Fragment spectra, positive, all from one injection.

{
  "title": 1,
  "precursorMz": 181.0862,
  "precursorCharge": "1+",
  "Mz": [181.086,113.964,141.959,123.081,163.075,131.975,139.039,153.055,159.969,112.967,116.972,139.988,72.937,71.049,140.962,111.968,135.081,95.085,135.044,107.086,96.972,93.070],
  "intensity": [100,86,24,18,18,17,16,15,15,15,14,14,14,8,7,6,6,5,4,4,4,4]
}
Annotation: C10H13O3+; most likely C10H12O3 as [M+H]+. No structure assigned. Much of the strong signal is not assigned to this ion. It comes off at 236 s.

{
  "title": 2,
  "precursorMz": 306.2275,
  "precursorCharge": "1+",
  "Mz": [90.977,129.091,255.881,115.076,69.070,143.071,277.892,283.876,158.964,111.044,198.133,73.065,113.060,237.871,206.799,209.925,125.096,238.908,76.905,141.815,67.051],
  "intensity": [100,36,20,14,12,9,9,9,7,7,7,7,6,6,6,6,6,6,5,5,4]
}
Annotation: The ion is C15H32NO5+. A better scan would help confirm this. Much of the strong signal is not assigned to this ion. It comes off at 239 s.

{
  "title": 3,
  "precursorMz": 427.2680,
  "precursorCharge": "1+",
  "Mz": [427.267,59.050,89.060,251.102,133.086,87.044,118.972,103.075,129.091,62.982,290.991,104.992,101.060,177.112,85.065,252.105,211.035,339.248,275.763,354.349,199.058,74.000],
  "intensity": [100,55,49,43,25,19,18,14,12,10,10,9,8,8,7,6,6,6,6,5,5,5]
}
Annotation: C21H40NaO7+; most likely C21H40O7 as [M+Na]+. No structure assigned. Another ion of the same compound would help confirm this. It comes off at 234 s.
Fragment ions: 59.050: C3H7O+; 85.065: C5H9O+; 87.044: C4H7O2+; 89.060: C4H9O2+; 101.060: C5H9O2+; 103.075: C5H11O2+; 129.091: C7H13O2+; 133.086: C6H13O3+; 177.112: C8H17O4+; 199.058: C7H12NaO5+; 427.267: precursor

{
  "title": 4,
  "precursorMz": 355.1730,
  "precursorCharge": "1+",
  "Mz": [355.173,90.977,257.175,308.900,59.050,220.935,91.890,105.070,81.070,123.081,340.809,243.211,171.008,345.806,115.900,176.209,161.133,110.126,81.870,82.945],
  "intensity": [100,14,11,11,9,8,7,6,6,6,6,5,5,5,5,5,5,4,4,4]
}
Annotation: Best ion formula, uncertain: C16H28NaO7+. Another ion of the same compound would help confirm this. It comes off at 237 s.

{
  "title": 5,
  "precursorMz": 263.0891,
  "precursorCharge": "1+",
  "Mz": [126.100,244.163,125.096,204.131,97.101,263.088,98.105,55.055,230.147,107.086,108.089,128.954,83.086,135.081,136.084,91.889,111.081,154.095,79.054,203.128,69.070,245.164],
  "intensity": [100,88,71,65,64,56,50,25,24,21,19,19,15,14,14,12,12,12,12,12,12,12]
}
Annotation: Best ion formula, uncertain: C12H16NaO5+. A better scan would help confirm this. Much of the strong signal is not assigned to this ion. It comes off at 236 s.

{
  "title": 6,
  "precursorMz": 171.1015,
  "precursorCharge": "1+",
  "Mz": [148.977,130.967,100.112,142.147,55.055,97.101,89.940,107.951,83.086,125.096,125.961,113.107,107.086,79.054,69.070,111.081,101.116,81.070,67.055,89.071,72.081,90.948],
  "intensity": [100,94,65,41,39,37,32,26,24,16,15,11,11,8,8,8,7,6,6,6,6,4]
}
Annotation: C9H15O3+; most likely C9H14O3 as [M+H]+. No structure assigned. Much of the strong signal is not assigned to this ion. It comes off at 233 s.

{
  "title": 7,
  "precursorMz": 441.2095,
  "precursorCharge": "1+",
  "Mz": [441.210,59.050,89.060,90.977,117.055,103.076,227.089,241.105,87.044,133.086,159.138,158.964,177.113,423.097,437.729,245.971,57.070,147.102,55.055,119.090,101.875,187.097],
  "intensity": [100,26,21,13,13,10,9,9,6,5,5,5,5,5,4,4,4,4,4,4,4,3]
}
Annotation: C20H34NaO9+; most likely C20H34O9 as [M+Na]+. No structure assigned. A better scan would help confirm this. It comes off at 238 s.
Fragment ions: 55.055: C4H7+; 57.070: C4H9+; 59.050: C3H7O+; 87.044: C4H7O2+; 89.060: C4H9O2+; 103.076: C5H11O2+; 117.055: C5H9O3+; 133.086: C6H13O3+; 147.102: C7H15O3+; 159.138: C9H19O2+; 177.113: C8H17O4+; 187.097: C9H15O4+; 227.089: C9H16NaO5+; 241.105: C10H18NaO5+; 441.210: precursor

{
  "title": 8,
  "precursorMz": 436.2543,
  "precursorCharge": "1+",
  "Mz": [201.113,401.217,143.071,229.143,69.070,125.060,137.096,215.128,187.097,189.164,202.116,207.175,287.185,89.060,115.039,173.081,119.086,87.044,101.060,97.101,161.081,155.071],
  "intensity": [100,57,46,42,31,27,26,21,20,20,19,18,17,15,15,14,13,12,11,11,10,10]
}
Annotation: Best ion formula, uncertain: C20H38NO9+. It comes off at 240 s.
Fragment ions: 69.070: C5H9+; 87.044: C4H7O2+; 89.060: C4H9O2+; 97.101: C7H13+; 101.060: C5H9O2+; 115.039: C5H7O3+; 119.086: C9H11+; 125.060: C7H9O2+; 137.096: C9H13O+; 143.071: C7H11O3+; 155.071: C8H11O3+; 161.081: C7H13O4+; 173.081: C8H13O4+; 187.097: C9H15O4+; 189.164: C14H21+; 201.113: C10H17O4+; 207.175: C14H23O+; 215.128: C11H19O4+; 229.143: C12H21O4+; 287.185: C15H27O5+; 401.217: C20H33O8+

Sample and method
Sample origin: Homo sapiens
Mass spectrometer: Q Exactive
Study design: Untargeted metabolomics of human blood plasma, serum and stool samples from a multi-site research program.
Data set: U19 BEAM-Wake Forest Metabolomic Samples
